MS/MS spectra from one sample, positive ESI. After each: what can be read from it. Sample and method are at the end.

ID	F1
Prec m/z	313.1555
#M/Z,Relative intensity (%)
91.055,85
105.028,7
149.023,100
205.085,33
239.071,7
By mass alone: 91.055 C7H7+. Formula candidates: C16H26O4P+ 0.42; C18H21N2O3+ 0.28. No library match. Elutes at 11.3 min.

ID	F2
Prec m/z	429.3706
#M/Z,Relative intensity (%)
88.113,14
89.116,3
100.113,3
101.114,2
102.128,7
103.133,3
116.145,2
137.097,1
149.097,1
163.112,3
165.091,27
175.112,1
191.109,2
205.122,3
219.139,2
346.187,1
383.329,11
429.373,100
Best ion formula, uncertain: C29H49O2+. The call may need more than this one scan. Elutes at 13.4 min.

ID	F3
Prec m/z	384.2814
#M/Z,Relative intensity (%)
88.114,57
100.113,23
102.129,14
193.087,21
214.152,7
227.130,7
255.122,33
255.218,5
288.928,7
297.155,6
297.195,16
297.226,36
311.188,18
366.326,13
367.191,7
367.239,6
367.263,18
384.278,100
By mass alone: 100.113 C6H14N+. No confident formula. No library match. Elutes at 15.0 min.

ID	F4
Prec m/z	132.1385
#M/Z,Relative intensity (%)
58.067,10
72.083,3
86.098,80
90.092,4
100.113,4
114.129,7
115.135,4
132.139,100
The ion is C7H18NO+. This scan alone may not settle the call. Elutes at 11.4 min.

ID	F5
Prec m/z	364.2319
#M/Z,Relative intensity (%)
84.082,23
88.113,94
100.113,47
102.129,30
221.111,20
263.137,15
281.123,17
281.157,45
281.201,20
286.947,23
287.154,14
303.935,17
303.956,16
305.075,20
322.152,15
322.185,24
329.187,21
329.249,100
Mass differences fit C3H6 to 322.185. By mass alone: 100.113 C6H14N+. No confident formula. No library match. Elutes at 15.7 min.

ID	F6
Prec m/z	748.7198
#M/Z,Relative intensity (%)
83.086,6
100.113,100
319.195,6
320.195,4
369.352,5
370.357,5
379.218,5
By mass alone: 100.113 C6H14N+, 83.086 C6H11+. No confident formula. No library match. Elutes at 10.7 min.

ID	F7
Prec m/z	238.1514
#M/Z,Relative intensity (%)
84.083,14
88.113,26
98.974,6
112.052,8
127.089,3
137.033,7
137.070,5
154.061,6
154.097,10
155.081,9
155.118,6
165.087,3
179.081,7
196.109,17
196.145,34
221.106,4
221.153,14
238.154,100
No confident formula. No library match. Elutes at 16.7 min.

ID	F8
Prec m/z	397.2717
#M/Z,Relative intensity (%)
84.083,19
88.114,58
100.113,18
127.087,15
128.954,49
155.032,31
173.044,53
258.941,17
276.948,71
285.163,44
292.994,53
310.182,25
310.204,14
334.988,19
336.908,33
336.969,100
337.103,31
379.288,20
By mass alone: 127.087 C6H11N2O+, 100.113 C6H14N+. No confident formula. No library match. Elutes at 14.3 min.

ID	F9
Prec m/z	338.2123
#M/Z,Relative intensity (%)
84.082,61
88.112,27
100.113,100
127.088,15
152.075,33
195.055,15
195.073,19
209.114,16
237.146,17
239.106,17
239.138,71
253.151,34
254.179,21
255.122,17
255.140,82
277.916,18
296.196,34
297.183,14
By mass alone: 100.113 C6H14N+, 88.112 C5H14N+. No confident formula. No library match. Elutes at 17.9 min.

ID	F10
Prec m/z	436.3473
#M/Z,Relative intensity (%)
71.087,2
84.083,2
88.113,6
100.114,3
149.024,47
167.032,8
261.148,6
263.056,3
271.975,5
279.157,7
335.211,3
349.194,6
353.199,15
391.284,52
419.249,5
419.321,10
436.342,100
Mass differences fit NH3 to 419.321. By mass alone: 88.113 C5H14N+. No confident formula. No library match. Elutes at 16.6 min.

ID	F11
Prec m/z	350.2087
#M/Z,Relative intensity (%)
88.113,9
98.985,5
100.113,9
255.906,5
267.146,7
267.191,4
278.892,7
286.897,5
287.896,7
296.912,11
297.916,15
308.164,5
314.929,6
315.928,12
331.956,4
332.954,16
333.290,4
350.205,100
By mass alone: 88.113 C5H14N+. No confident formula. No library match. Elutes at 14.1 min.

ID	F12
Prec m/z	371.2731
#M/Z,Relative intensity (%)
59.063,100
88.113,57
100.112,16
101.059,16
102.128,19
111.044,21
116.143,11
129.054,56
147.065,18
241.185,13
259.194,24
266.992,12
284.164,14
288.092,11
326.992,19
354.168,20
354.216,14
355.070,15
By mass alone: 116.143 C7H18N+, 102.128 C6H16N+, 100.112 C6H14N+. No confident formula. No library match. Elutes at 14.6 min.

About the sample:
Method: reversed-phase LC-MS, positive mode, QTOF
Run type: pooled QC
Study: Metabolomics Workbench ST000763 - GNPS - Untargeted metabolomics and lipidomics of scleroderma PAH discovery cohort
Keywords: Metabolomics Workbench, ST000763, MS analysis
